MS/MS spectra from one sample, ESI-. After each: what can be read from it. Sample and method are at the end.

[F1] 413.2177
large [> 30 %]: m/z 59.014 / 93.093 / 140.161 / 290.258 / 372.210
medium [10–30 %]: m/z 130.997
Tentative composition C21H33O8-. This scan alone may not settle the call. The spectrum may be mixed. RT = 9.3 min Energy setting: 30.

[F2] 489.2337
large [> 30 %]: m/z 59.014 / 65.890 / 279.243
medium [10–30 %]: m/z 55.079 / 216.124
Tentative composition C23H37O11-. This scan alone may not settle the call. The spectrum may be mixed. RT = 9.3 min Energy setting: 30.

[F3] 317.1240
large [> 30 %]: m/z 57.035 [C3H5O-] / 59.014 [C2H3O2-] / 87.009 [C3H3O3-] / 99.045 [C5H7O2-]
medium [10–30 %]: m/z 90.097 / 95.051 [C6H7O-] / 113.061 [C6H9O2-] / 243.736
Tentative composition C14H21O8-. The spectrum may be mixed. RT = 9.3 min Energy setting: 30.

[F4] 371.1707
large [> 30 %]: m/z 59.014 [C2H3O2-] / 87.009 [C3H3O3-]
The ion is C18H27O8-. The spectrum may be mixed. RT = 9.3 min Energy setting: 30.

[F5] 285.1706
large [> 30 %]: m/z 59.014 [C2H3O2-] / 87.009 [C3H3O3- loss of C12H22O2] / 267.199 / 285.173 [precursor]
medium [10–30 %]: m/z 52.997 / 57.035 [C3H5O-] / 198.013 / 223.812 / 244.982
The ion is C15H25O5-. This scan alone may not settle the call. The spectrum may be mixed. RT = 9.3 min Energy setting: 30.

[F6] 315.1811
large [> 30 %]: m/z 59.014 [C2H3O2-] / 87.009 [C3H3O3-]
medium [10–30 %]: m/z 71.892 / 84.060 / 255.199 / 255.233 / 315.182 [precursor]
Tentative composition C16H27O6-. The spectrum may be mixed. RT = 9.3 min Energy setting: 30.

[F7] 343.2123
large [> 30 %]: m/z 59.014 [C2H3O2-] / 87.009 [C3H3O3-] / 218.931 / 336.004
medium [10–30 %]: m/z 63.967 / 90.126
Tentative composition C18H31O6-. The spectrum may be mixed. RT = 9.3 min Energy setting: 30.

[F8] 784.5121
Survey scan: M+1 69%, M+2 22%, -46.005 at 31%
large [> 30 %]: m/z 269.249 [C17H33O2-] / 277.217 [C18H29O2-]
medium [10–30 %]: m/z 784.510 [precursor]
small [≤ 10 %]: m/z 106.409 / 162.716
Tentative composition C42H75NO10P-. Likely class: Glycerophospholipids. This scan alone may not settle the call. RT = 9.3 min Energy setting: 30.

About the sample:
Organism or sample type: Caenorhabditis elegans
Acquired on: Thermo Orbitrap ID-X Tribrid
Preparation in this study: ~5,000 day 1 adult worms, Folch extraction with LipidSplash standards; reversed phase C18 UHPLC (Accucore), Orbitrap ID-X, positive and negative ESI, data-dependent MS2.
Method: negative mode lipidomics, C18
Material: whole worms (day 1 adults)
Genotype: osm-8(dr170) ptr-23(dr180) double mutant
Time: day 1 adult
Medium: NGM plates with OP50, 51 mM NaCl
Title: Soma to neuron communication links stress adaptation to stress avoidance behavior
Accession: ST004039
